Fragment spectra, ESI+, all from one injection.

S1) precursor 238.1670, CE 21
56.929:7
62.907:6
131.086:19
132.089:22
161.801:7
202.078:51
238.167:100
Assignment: Composition C18H21+; not identified further. What was isolated is the M+1 isotope of that ion. Retention time: 25.7 min.

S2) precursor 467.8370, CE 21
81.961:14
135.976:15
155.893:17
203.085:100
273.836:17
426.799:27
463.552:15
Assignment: Reads as inorganic or metal-containing ion. Confidence 0.65. Retention time: 25.7 min.

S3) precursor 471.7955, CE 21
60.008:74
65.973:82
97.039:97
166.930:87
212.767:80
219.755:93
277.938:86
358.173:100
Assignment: Reads as inorganic or metal-containing ion. Confidence 0.65. Retention time: 25.7 min.

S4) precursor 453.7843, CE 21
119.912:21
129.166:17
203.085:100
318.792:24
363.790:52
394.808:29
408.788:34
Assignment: Reads as inorganic or metal-containing ion. A better scan would help confirm this. Confidence 0.78. Retention time: 25.7 min.

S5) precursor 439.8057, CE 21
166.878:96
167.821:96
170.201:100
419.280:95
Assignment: Reads as inorganic or metal-containing ion. A better scan would help confirm this. Confidence 0.78. Retention time: 25.7 min.

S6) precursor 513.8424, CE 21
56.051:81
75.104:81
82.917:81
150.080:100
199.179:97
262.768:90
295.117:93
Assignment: Reads as inorganic or metal-containing ion. A better scan would help confirm this. Confidence 0.78. Retention time: 25.7 min.

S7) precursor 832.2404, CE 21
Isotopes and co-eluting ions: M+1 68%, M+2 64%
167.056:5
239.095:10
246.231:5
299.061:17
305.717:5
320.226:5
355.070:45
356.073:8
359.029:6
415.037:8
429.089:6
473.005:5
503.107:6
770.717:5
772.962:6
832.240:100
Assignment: Reads as siloxane background ion. A better scan would help confirm this. Confidence 0.93. Retention time: 25.7 min.

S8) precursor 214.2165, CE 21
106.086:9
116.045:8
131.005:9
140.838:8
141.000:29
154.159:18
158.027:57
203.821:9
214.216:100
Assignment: Tentative composition C13H28NO+. The spectrum may be mixed. Retention time: 25.7 min.

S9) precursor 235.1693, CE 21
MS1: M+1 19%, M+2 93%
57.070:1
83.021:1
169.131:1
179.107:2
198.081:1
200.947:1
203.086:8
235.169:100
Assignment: Tentative composition C15H23O2+. Retention time: 25.8 min.

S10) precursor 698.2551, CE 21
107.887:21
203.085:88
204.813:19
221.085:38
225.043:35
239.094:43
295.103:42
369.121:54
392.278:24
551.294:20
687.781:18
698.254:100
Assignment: Reads as siloxane background ion. A better scan would help confirm this. Confidence 0.93. Retention time: 25.8 min.

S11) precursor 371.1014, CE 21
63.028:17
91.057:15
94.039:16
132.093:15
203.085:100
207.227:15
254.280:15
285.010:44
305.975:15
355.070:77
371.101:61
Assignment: Reads as siloxane background ion. Confidence 0.95. Retention time: 25.8 min.

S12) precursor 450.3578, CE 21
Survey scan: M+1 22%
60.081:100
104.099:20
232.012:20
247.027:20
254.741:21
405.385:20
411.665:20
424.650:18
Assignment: Tentative composition C27H48NO4+. Retention time: 25.8 min.

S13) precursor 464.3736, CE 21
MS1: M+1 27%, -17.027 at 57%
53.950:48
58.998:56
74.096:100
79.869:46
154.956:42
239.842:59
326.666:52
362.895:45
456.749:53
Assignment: Tentative composition C28H50NO4+. Much of the strong signal is not assigned to this ion. Retention time: 25.8 min.

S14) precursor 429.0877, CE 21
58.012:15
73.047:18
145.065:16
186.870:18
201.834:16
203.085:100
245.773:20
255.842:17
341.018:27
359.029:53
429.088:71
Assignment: Reads as siloxane background ion. Confidence 0.95. The spectrum may be mixed. Retention time: 25.8 min.

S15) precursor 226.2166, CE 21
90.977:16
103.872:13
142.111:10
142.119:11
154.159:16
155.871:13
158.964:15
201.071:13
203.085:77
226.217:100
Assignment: Tentative composition C14H28NO+. A better scan would help confirm this. The spectrum may be mixed. Retention time: 25.8 min.

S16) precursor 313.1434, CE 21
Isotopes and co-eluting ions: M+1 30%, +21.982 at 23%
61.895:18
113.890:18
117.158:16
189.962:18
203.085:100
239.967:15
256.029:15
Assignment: Tentative composition C19H21O4+. Confidence 0.74. Retention time: 25.8 min.
Peak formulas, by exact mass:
  203.085 = C16H11+

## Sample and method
Organism: Homo sapiens; human cytomegalovirus
MS platform: Thermo Orbitrap Exploris 240
Treatment: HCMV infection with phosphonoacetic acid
Method: positive mode, reversed phase C18
Dose: 100 ug/mL
Material: cultured primary fibroblast cells
Strain: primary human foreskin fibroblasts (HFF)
Time: 72 hours post infection
Title: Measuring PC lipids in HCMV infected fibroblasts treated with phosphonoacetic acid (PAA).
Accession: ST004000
